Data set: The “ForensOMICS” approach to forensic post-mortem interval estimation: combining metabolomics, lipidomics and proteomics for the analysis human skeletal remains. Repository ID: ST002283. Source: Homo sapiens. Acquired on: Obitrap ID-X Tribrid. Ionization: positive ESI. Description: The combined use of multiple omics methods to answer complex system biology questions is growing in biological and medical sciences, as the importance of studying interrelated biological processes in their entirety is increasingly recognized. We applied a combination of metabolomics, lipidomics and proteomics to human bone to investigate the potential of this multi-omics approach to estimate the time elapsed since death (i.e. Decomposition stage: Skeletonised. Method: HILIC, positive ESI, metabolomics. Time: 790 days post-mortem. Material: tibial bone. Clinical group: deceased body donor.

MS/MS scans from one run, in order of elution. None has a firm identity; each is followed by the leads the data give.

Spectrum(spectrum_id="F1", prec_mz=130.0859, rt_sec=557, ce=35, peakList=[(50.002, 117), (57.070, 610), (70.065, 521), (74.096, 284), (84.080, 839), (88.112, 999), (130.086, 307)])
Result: Likely formula C6H11NO2 ([M+H]+, ion C6H12NO2+). The spectrum may be mixed.
Peak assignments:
50.002 C3N+
57.070 C4H9+
70.065 C4H8N+
74.096 C4H12N+
84.080 C5H10N+
130.086 C6H12NO2+ (precursor)
Chance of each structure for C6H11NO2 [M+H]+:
2-iminohexanoic acid, CCCCC(=N)C(=O)O: 4%
2-imino-3-methylpentanoic acid, CCC(C)C(=N)C(=O)O: 4%
Pipecolic acid, O=C(O)C1CCCCN1: 3%
something else: 89%

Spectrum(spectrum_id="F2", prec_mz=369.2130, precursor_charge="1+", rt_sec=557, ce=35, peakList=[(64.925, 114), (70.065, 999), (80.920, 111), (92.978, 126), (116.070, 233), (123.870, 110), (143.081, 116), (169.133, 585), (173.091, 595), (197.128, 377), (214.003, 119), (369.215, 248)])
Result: Likely Pro-Val-Gly-Pro, CC(C)C(NC(=O)C1CCCN1)C(=O)NCC(=O)N1CCCC1C(=O)O or a close isomer (C17H28N4O5, [M+H]+).
Peak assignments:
70.065 C4H8N+
116.070 C5H10NO2+
143.081 C6H11N2O2+
169.133 C9H17N2O+
173.091 C7H13N2O3+
197.128 C10H17N2O2+
369.215 C17H29N4O5+ (precursor)
Chance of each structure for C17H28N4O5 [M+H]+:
Pro-Val-Gly-Pro, CC(C)C(NC(=O)C1CCCN1)C(=O)NCC(=O)N1CCCC1C(=O)O: 70%
something else: 30%

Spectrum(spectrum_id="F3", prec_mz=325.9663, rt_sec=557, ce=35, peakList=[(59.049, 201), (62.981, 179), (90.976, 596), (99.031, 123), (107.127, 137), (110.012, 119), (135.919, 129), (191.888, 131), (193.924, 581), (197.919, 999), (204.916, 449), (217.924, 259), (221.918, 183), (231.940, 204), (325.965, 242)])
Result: Likely inorganic or metal-containing ion.

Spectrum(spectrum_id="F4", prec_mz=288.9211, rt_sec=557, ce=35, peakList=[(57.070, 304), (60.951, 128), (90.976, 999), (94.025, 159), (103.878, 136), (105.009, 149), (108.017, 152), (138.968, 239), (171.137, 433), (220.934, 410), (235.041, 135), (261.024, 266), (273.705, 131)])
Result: No confident formula. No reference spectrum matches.

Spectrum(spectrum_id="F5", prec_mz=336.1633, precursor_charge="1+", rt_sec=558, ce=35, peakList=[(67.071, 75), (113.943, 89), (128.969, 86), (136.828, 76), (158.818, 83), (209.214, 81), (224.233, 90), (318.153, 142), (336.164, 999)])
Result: Composition C13H23N5NaO4+; not identified further. This ion alone may not settle the call.

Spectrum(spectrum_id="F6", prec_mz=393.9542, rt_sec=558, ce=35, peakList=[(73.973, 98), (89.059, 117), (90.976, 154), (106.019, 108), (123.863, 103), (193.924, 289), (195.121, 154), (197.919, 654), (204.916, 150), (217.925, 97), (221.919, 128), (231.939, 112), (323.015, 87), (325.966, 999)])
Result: Likely inorganic or metal-containing ion.

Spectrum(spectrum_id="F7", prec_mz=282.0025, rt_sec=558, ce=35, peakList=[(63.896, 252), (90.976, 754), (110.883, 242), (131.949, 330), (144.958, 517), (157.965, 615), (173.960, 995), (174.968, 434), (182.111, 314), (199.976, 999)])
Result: Likely inorganic or metal-containing ion.

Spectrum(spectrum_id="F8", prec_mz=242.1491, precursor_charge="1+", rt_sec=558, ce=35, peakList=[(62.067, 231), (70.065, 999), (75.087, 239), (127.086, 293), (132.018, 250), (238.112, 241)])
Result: Likely formula C11H19N3O3 ([M+H]+, ion C11H20N3O3+). This scan alone may not settle the call.
Peak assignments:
70.065 C4H8N+
127.086 C6H11N2O+
Chance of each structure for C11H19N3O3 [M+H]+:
NCC(=O)N1CCCC1C(=O)N1CCC(O)C1 (in silico): 6%
N-(2-morpholin-4-yl-2-oxoethyl)pyrrolidine-2-carboxamide, O=C(NCC(=O)N1CCOCC1)C1CCCN1: 5%
something else: 89%
